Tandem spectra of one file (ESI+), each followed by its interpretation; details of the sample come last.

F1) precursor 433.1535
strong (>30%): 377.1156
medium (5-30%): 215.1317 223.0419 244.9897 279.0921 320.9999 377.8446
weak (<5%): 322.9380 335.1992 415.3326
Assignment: Formula candidates: C20H25N4O5S+ (score 0.19, explains 62%). Observed at 34.2 min.

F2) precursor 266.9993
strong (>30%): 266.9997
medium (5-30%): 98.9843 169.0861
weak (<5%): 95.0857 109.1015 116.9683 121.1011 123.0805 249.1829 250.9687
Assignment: No annotation. Observed at 31.7 min.

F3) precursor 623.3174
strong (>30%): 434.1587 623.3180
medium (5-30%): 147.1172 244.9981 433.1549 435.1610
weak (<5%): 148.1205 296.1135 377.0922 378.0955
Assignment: Best ion formula, uncertain: C33H51O7P2+. The selected precursor is its M+2 isotope peak. Observed at 33.6 min.

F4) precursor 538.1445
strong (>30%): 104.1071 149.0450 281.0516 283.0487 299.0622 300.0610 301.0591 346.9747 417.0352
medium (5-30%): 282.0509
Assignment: By mass alone: 104.1071 C5H14NO+. Commonly read as 104.1071 (choline), though other structures fit. Observed at 34.3 min.

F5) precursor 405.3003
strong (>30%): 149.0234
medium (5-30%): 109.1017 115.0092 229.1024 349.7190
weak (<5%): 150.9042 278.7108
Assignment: Best ion formula, uncertain: C25H41O4+. Estimated probability 0.66. Observed at 32.8 min.
Structure candidates for C25H40O4 [M+H]+, most likely first: 2-(5-ethyl-13-methyltetradecan-7-yl)oxycarbonylbenzoic acid, CCCCC(CC)CC(CCCCCC(C)C)OC(=O)c1ccccc1C(=O)O, p=11%; 2-(3,14-dimethylpentadecan-4-yloxycarbonyl)benzoic acid, CCC(C)C(CCCCCCCCCC(C)C)OC(=O)c1ccccc1C(=O)O, p=6%; 2-(3-methylhexadecan-4-yloxycarbonyl)benzoic acid, CCCCCCCCCCCCC(OC(=O)c1ccccc1C(=O)O)C(C)CC, p=4%; something else, p=79%
Assigned peaks: 109.1017 C8H13+; 149.0234 C8H5O3+

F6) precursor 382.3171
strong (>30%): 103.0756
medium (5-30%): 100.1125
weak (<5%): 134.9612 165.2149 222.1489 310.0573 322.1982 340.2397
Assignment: By mass alone: 103.0756 C5H11O2+, 100.1125 C6H14N+. Observed at 33.3 min.

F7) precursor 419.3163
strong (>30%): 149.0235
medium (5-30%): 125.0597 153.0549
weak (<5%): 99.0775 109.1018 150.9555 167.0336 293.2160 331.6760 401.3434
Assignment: Likely formula C26H42O4 ([M+H]+, ion C26H43O4+). Class: Benzene and substituted derivatives. Estimated probability 0.81. Observed at 34.3 min.
Structure candidates for C26H42O4 [M+H]+, most likely first: Diisononyl phthalate, CC(C)CCCCCCOC(=O)c1ccccc1C(=O)OCCCCCCC(C)C, p=14%; Dinonyl phthalate, CCCCCCCCCOC(=O)c1ccccc1C(=O)OCCCCCCCCC, p=6%; Octyl decyl phthalate, CCCCCCCCCCOC(=O)c1ccccc1C(=O)OCCCCCCCC, p=6%; bis(2-ethylheptyl) benzene-1,2-dicarboxylate, CCCCCC(CC)COC(=O)c1ccccc1C(=O)OCC(CC)CCCCC, p=3%; something else, p=71%
Assigned peaks: 125.0597 C7H9O2+; 149.0235 C8H5O3+; 153.0549 C8H9O3+; 167.0336 C8H7O4+

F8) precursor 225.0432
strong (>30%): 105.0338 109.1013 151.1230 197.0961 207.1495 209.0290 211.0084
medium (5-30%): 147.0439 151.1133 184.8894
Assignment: Unknown. Observed at 32.3 min.

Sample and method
Species: Mus musculus
Instrument: LTQ Orbitrap Velos Pro
Sample: time: 2 days; method: lipidomics LC-MS/MS positive mode, LTQ Orbitrap Velos Pro; material: lung
Dataset: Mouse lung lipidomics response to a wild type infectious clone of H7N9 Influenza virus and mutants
